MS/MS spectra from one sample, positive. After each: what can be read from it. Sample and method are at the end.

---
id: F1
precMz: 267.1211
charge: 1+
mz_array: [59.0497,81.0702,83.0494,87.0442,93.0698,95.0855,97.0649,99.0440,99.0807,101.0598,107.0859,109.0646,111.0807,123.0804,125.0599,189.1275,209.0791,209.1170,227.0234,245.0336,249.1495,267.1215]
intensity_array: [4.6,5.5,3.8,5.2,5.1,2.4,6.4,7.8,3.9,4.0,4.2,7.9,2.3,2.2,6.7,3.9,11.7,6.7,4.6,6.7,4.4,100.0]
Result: Tentative composition C12H20NaO5+. Eluted at 44 s.
Peak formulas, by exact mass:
- m/z 59.0497 C3H7O+
- m/z 81.0702 C6H9+
- m/z 83.0494 C5H7O+
- m/z 87.0442 C4H7O2+
- m/z 93.0698 C7H9+
- m/z 95.0855 C7H11+
- m/z 97.0649 C6H9O+
- m/z 99.0440 C5H7O2+
- m/z 99.0807 C6H11O+
- m/z 101.0598 C5H9O2+
- m/z 107.0859 C8H11+
- m/z 109.0646 C7H9O+
- m/z 111.0807 C7H11O+
- m/z 125.0599 C7H9O2+
- m/z 209.0791 C9H14NaO4+ (C3H6O lost)
- m/z 209.1170 C12H17O3+ (H3NaO2 lost)
- m/z 267.1215 C12H20NaO5+ precursor

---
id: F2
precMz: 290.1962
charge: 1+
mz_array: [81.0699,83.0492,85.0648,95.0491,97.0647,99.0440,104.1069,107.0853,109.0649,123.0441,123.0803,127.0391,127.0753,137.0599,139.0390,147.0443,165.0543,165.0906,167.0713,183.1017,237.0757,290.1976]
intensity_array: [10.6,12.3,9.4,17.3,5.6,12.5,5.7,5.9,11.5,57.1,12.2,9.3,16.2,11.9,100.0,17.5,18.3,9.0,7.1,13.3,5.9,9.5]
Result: Tentative composition C14H28NO5+. A better scan would help confirm this. Eluted at 46 s.
Peak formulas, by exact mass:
- m/z 81.0699 C6H9+
- m/z 83.0492 C5H7O+
- m/z 85.0648 C5H9O+
- m/z 95.0491 C6H7O+
- m/z 97.0647 C6H9O+
- m/z 99.0440 C5H7O2+
- m/z 104.1069 C5H14NO+
- m/z 107.0853 C8H11+
- m/z 109.0649 C7H9O+
- m/z 123.0441 C7H7O2+
- m/z 127.0391 C6H7O3+
- m/z 127.0753 C7H11O2+
- m/z 137.0599 C8H9O2+
- m/z 139.0390 C7H7O3+
- m/z 147.0443 C9H7O2+
- m/z 290.1976 C14H28NO5+ precursor

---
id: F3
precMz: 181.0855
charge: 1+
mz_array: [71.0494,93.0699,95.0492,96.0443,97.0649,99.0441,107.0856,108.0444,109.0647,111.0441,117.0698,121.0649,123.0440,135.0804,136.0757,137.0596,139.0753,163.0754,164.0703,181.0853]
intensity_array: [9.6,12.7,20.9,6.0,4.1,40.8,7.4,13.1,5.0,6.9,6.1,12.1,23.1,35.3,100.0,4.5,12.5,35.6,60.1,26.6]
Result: Composition C10H13O3+; not identified further. A better scan would help confirm this. Eluted at 45 s.
Peak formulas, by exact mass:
- m/z 71.0494 C4H7O+
- m/z 93.0699 C7H9+ (C3H4O3 lost)
- m/z 95.0492 C6H7O+ (C4H6O2 lost)
- m/z 97.0649 C6H9O+ (C4H4O2 lost)
- m/z 99.0441 C5H7O2+ (C5H6O lost)
- m/z 107.0856 C8H11+ (C2H2O3 lost)
- m/z 109.0647 C7H9O+ (C3H4O2 lost)
- m/z 111.0441 C6H7O2+ (C4H6O lost)
- m/z 117.0698 C9H9+ (CH2O2 + H2O lost)
- m/z 121.0649 C8H9O+ (C2H4O2 lost)
- m/z 123.0440 C7H7O2+ (C3H6O lost)
- m/z 137.0596 C8H9O2+ (C2H4O lost)
- m/z 139.0753 C8H11O2+ (C2H2O lost)
- m/z 163.0754 C10H11O2+ (H2O lost)
- m/z 181.0853 C10H13O3+ precursor

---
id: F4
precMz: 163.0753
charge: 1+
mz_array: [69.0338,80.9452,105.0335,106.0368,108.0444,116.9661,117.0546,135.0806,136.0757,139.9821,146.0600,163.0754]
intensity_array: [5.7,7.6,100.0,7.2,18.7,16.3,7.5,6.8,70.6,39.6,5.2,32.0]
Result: Composition C10H11O2+; not identified further. Possibly formed in the source. Some main peaks are unassigned, so the spectrum may be mixed. Eluted at 45 s.

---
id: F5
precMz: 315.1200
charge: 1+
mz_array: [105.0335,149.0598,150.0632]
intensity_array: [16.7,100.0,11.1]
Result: Tentative composition C18H19O5+. This ion alone may not settle the call. Eluted at 48 s.
Peak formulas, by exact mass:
- m/z 105.0335 C7H5O+
- m/z 149.0598 C9H9O2+

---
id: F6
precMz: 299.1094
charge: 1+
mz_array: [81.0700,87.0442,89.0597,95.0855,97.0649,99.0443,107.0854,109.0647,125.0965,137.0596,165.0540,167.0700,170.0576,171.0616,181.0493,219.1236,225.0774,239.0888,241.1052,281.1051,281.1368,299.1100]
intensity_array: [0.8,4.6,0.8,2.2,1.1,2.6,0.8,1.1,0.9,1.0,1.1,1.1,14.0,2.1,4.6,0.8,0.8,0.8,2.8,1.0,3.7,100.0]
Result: Tentative composition C12H20NaO7+. A better scan would help confirm this. Eluted at 46 s.
Peak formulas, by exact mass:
- m/z 81.0700 C6H9+
- m/z 87.0442 C4H7O2+
- m/z 89.0597 C4H9O2+
- m/z 95.0855 C7H11+
- m/z 97.0649 C6H9O+
- m/z 99.0443 C5H7O2+
- m/z 107.0854 C8H11+
- m/z 109.0647 C7H9O+
- m/z 137.0596 C8H9O2+
- m/z 165.0540 C9H9O3+
- m/z 167.0700 C9H11O3+
- m/z 170.0576 C8H10O4+•
- m/z 181.0493 C9H9O4+
- m/z 219.1236 C10H19O5+ (C2HNaO2 lost)
- m/z 225.0774 C11H13O5+ (CH7NaO2 lost)
- m/z 239.0888 C10H16NaO5+ (C2H4O2 lost)
- m/z 241.1052 C10H18NaO5+ (C2H2O2 lost)
- m/z 299.1100 C12H20NaO7+ precursor
Candidates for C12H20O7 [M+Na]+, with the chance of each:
- Triethyl citrate, CCOC(=O)CC(O)(CC(=O)OCC)C(=O)OCC (0.24)
- 3R-[3R-(3R-Hydroxybutyryloxy)-butyryloxy)buteric acid, CC(O)CC(=O)OC(C)CC(=O)OC(C)CC(=O)O (0.03)
- other (0.73)

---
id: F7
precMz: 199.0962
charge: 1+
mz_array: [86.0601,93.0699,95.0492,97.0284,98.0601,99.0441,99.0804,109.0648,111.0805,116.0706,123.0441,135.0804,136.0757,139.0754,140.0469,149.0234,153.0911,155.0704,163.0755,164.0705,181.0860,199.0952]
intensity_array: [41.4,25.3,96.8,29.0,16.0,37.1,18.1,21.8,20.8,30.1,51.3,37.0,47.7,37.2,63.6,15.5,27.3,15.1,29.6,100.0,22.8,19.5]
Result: Likely formula C10H14O4 ([M+H]+, ion C10H15O4+). Eluted at 48 s.
Peak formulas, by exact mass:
- m/z 93.0699 C7H9+
- m/z 95.0492 C6H7O+
- m/z 97.0284 C5H5O2+
- m/z 99.0441 C5H7O2+
- m/z 99.0804 C6H11O+
- m/z 109.0648 C7H9O+ (C3H6O3 lost)
- m/z 111.0805 C7H11O+ (C3H4O3 lost)
- m/z 123.0441 C7H7O2+ (C3H8O2 lost)
- m/z 139.0754 C8H11O2+ (C2H4O2 lost)
- m/z 140.0469 C7H8O3+•
- m/z 153.0911 C9H13O2+ (CH2O2 lost)
- m/z 155.0704 C8H11O3+ (C2H4O lost)
- m/z 163.0755 C10H11O2+ (2 H2O lost)
- m/z 181.0860 C10H13O3+ (H2O lost)
- m/z 199.0952 C10H15O4+ precursor

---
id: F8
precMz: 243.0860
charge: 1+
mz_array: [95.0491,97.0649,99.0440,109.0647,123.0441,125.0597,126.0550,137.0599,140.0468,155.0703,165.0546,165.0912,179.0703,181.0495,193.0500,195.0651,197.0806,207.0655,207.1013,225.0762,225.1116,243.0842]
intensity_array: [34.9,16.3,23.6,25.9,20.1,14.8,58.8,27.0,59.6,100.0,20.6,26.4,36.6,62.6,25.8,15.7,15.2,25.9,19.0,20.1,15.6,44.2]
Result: Tentatively 2,3-dihydroxy-1-(4-hydroxy-3,5-dimethoxyphenyl)propan-1-one, COc1cc(C(=O)C(O)CO)cc(OC)c1O (C11H14O6, [M+H]+). Eluted at 48 s.
Peak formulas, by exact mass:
- m/z 95.0491 C6H7O+
- m/z 97.0649 C6H9O+
- m/z 99.0440 C5H7O2+
- m/z 109.0647 C7H9O+
- m/z 123.0441 C7H7O2+
- m/z 125.0597 C7H9O2+
- m/z 137.0599 C8H9O2+
- m/z 140.0468 C7H8O3+•
- m/z 155.0703 C8H11O3+ (C3H4O3 lost)
- m/z 165.0546 C9H9O3+ (C2H6O3 lost)
- m/z 165.0912 C10H13O2+ (CH2O4 lost)
- m/z 179.0703 C10H11O3+ (CH2O2 + H2O lost)
- m/z 181.0495 C9H9O4+ (C2H6O2 lost)
- m/z 193.0500 C10H9O4+ (CH6O2 lost)
- m/z 195.0651 C10H11O4+ (CH4O2 lost)
- m/z 197.0806 C10H13O4+ (CH2O2 lost)
- m/z 207.0655 C11H11O4+ (2 H2O lost)
- m/z 225.0762 C11H13O5+ (H2O lost)
- m/z 243.0842 C11H15O6+ precursor
Candidates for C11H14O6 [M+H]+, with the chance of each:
- 2,3-dihydroxy-1-(4-hydroxy-3,5-dimethoxyphenyl)propan-1-one, COc1cc(C(=O)C(O)CO)cc(OC)c1O (0.57)
- methyl 2-hydroxy-2-(4-hydroxy-3,5-dimethoxyphenyl)acetate, COC(=O)C(O)c1cc(OC)c(O)c(OC)c1 (0.03)
- other (0.40)

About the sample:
Organism or sample type: Homo sapiens
Mass spectrometer: Q Exactive
This injection: material: oral cavity swab; time: day 2; extract: ethanol-water (9:1); method: C18 reverse phase, positive ESI, Q Exactive
